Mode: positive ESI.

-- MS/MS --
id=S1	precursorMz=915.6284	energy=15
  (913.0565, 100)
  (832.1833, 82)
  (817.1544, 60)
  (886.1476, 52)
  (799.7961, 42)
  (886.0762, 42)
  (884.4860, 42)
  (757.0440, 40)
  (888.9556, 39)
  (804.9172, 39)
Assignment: Unassigned. The spectrum may be mixed. Eluted at 605 s.

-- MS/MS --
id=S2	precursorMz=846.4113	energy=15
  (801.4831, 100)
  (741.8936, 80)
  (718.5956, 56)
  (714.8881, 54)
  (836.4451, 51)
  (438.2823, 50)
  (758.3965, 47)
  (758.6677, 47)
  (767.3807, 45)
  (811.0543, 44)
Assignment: No confident match or formula. The spectrum may be mixed. Eluted at 615 s.

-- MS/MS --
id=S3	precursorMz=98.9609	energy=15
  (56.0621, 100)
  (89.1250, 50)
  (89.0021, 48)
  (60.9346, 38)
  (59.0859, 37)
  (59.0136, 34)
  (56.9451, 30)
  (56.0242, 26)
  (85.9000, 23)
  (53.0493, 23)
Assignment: Not annotated. Eluted at 658 s.

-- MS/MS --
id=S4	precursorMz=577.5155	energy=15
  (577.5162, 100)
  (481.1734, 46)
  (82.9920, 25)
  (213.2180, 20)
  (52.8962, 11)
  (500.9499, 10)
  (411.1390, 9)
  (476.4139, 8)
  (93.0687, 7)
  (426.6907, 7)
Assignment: No confident match or formula. Eluted at 702 s.

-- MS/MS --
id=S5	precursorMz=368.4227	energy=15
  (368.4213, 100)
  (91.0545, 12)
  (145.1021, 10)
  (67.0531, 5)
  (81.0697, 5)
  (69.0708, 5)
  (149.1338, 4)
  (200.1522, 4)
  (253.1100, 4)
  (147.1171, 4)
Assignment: Candidate ion formulas, none certain: C25H54N+ (score 0.39, explains 43%). Eluted at 723 s.

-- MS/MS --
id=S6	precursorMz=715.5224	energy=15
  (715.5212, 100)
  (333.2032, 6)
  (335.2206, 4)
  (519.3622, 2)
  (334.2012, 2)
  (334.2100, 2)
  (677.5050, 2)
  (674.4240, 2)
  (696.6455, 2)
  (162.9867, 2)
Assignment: No annotation. Eluted at 774 s.

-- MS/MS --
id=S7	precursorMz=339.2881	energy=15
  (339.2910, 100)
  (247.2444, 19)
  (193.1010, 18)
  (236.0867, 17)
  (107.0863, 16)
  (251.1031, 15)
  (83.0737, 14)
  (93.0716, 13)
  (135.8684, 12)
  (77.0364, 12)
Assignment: Tentative composition C21H39O3+. This spectrum alone may not be enough to confirm it. Eluted at 837 s.

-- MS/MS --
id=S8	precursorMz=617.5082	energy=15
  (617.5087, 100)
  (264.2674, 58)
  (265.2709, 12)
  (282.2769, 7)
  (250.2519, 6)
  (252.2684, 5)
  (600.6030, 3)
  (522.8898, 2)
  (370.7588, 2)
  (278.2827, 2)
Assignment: Candidate ion formulas, none certain: C34H69N2O7+ (score 0.14, explains 64%). Eluted at 858 s.

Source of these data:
MS platform: Waters SYNAPT G2-S
